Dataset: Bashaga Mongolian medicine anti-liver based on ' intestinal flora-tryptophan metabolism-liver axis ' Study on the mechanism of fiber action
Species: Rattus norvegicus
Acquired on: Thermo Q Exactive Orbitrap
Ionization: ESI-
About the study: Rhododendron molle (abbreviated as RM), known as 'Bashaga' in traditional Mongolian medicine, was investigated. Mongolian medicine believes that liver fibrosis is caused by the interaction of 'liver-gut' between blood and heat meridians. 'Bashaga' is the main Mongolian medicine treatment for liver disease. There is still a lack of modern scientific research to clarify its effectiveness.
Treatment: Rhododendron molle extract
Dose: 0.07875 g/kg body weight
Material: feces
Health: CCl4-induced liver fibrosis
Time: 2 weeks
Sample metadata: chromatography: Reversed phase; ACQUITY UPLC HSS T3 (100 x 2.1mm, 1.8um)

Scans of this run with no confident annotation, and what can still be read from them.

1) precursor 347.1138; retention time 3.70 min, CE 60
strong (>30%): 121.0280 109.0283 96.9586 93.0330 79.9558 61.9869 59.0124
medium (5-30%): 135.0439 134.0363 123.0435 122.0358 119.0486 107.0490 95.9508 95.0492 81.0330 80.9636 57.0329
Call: Tentative composition C18H19O7-. Another ion of the same compound would help confirm this. Some main peaks are unassigned, so the spectrum may be mixed.

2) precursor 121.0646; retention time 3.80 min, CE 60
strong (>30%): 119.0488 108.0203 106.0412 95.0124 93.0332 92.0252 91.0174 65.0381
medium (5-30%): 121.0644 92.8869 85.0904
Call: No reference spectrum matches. Formula: undetermined. Neutral losses: C2H4 to 93.0332. Fragments with one fitting formula: 106.0412 C5H4N3-.

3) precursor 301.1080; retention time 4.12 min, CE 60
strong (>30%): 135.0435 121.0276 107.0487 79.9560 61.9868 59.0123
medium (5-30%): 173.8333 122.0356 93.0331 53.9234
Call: Tentative composition C17H17O5-. Some main peaks are unassigned, so the spectrum may be mixed.

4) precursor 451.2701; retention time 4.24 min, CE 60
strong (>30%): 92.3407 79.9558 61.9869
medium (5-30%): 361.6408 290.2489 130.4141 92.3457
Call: Tentative composition C25H39O7-. Some main peaks are unassigned, so the spectrum may be mixed.

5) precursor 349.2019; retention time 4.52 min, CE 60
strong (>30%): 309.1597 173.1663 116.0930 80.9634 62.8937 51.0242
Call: Tentative composition C20H29O5-. Some main peaks are unassigned, so the spectrum may be mixed.

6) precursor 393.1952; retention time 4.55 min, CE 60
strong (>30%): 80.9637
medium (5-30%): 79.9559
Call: Tentative composition C18H33O7S-. Another ion of the same compound would help confirm this.

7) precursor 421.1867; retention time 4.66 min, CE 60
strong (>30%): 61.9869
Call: Tentative composition C22H29O8-. Some main peaks are unassigned, so the spectrum may be mixed. The spectrum may be mixed.

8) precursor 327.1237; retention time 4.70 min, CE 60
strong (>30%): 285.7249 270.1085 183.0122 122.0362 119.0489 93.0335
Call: Tentative composition C19H19O5-.

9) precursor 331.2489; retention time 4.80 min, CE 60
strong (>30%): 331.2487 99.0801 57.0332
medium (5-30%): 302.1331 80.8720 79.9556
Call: Tentative composition C18H35O5-. This scan alone may not settle the call.

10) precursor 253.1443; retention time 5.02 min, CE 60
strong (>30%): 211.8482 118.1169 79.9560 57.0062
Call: Tentative composition C14H21O4-. Some main peaks are unassigned, so the spectrum may be mixed.

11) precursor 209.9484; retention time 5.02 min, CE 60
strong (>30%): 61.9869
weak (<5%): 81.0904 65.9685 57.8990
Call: Likely inorganic or metal-containing ion.

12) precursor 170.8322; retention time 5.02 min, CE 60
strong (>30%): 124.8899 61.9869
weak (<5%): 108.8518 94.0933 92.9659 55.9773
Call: Likely inorganic or metal-containing ion.

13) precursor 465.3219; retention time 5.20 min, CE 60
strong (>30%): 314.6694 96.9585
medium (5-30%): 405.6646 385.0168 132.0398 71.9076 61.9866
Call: Tentative composition C27H45O6-. This scan alone may not settle the call. Some main peaks are unassigned, so the spectrum may be mixed.

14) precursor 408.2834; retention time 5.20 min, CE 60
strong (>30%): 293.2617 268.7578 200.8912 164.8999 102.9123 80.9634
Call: Tentative composition C24H39O5-. What was isolated is the M+1 isotope of that ion.

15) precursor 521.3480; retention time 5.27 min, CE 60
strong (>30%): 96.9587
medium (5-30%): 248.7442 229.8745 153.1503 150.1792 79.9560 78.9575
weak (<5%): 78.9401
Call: Tentative composition C30H49O7-. Another ion of the same compound would help confirm this. Some main peaks are unassigned, so the spectrum may be mixed.

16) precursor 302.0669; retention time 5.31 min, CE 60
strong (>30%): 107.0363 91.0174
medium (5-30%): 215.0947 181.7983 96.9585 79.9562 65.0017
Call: Tentative composition C15H12NO6-.

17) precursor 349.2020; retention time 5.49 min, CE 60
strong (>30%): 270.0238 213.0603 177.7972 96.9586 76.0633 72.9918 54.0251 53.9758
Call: Tentative composition C20H29O5-. Some main peaks are unassigned, so the spectrum may be mixed.

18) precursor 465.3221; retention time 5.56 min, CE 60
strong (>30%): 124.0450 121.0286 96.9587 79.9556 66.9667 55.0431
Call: Tentative composition C27H45O6-. Some main peaks are unassigned, so the spectrum may be mixed.

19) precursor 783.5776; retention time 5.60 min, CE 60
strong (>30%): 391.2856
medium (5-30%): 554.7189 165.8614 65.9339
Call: Tentative composition C48H79O8-.

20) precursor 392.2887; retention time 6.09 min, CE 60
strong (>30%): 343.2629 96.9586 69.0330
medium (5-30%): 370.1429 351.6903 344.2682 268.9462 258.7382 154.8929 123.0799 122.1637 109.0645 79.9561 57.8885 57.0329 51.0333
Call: Tentative composition C24H39O4-. What was isolated is the M+1 isotope of that ion.

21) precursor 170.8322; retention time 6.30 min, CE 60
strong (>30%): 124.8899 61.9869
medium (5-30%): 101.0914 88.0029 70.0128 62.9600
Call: Likely inorganic or metal-containing ion.

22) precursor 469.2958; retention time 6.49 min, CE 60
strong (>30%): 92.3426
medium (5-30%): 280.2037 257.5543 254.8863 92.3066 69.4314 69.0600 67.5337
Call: Tentative composition C29H41O5-. Some main peaks are unassigned, so the spectrum may be mixed.

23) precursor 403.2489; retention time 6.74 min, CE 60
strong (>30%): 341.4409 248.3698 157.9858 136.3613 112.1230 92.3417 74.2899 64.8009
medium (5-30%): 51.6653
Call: Tentative composition C24H35O5-. This scan alone may not settle the call. Some main peaks are unassigned, so the spectrum may be mixed.

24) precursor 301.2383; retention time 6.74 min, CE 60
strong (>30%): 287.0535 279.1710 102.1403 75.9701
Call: Tentative composition C17H33O4-. Some main peaks are unassigned, so the spectrum may be mixed.

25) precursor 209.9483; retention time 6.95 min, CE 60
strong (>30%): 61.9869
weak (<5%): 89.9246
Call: Likely inorganic or metal-containing ion.
